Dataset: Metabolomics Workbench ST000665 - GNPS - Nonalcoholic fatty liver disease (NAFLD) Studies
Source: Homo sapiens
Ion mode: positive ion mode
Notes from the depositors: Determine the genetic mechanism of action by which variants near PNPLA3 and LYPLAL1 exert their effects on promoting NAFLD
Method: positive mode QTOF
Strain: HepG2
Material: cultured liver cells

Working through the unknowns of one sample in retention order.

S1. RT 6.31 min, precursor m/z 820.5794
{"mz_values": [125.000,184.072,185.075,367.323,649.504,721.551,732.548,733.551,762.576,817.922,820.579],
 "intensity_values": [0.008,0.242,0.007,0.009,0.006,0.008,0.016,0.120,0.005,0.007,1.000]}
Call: Ion formula probably C47H83NO8P+. (p = 0.85).
Assigned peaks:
- m/z 820.579 C47H83NO8P+ precursor
- m/z 733.551 C44H78O6P+ (C3H5NO2 lost)
- m/z 184.072 C5H15NO4P+

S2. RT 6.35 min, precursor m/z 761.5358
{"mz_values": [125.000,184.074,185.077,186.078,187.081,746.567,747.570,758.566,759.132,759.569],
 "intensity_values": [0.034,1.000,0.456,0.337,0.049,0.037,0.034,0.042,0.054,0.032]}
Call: Ion formula probably C40H78N2O9P+. (p = 0.79).
Assigned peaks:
- m/z 184.074 C5H15NO4P+

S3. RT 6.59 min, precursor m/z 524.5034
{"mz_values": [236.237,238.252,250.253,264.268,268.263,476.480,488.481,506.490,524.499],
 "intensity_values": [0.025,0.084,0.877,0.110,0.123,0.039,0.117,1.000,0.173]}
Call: A weak lead: Cer 33:1;O2, C33H65NO3, [M+H]+. (p = 0.52).
Assigned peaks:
- m/z 524.499 C33H66NO3+ precursor
- m/z 506.490 C33H64NO2+ (H2O lost)
- m/z 488.481 C33H62NO+ (2 H2O lost)
- m/z 268.263 C17H34NO+
- m/z 264.268 C18H34N+
- m/z 250.253 C17H32N+
- m/z 238.252 C16H32N+

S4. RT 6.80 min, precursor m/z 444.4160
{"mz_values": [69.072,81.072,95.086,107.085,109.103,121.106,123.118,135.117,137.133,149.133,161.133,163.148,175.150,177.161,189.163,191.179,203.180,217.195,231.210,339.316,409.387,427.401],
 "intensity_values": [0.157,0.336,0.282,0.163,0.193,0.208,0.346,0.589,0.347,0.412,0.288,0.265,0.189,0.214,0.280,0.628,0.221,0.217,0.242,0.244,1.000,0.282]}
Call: Likely formula C30H50O ([M+NH4]+, ion C30H54NO+). (p = 0.85).
Assigned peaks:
- m/z 409.387 C30H49+ (H2O + NH3 lost)
- m/z 231.210 C17H27+
- m/z 217.195 C16H25+
- m/z 203.180 C15H23+
- m/z 191.179 C14H23+
- m/z 189.163 C14H21+
- m/z 175.150 C13H19+
- m/z 163.148 C12H19+
- m/z 161.133 C12H17+
- m/z 149.133 C11H17+
- m/z 137.133 C10H17+
- m/z 135.117 C10H15+
- m/z 123.118 C9H15+
- m/z 107.085 C8H11+
- m/z 95.086 C7H11+

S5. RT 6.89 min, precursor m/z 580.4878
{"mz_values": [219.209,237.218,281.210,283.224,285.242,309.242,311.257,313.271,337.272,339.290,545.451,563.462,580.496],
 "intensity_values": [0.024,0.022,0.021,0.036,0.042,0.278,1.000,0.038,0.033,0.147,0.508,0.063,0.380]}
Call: Ion formula probably C35H66NO5+.
Assigned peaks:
- m/z 580.496 C35H66NO5+ precursor
- m/z 339.290 C21H39O3+
- m/z 311.257 C19H35O3+
- m/z 309.242 C19H33O3+
- m/z 285.242 C17H33O3+

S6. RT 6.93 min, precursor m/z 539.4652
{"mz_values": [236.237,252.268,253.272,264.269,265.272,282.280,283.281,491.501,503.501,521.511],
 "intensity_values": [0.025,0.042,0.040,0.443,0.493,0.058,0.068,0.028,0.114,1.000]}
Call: Ion formula probably C33H63O5+. Much of the strong signal is not assigned to this ion.

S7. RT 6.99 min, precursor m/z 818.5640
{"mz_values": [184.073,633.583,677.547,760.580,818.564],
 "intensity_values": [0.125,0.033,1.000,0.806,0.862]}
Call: Composition C47H81NO8P+; not identified further.

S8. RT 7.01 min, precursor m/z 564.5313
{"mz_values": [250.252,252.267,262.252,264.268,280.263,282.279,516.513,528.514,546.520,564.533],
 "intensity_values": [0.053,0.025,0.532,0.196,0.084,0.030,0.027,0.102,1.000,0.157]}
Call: Composition C36H70NO3+; not identified further.
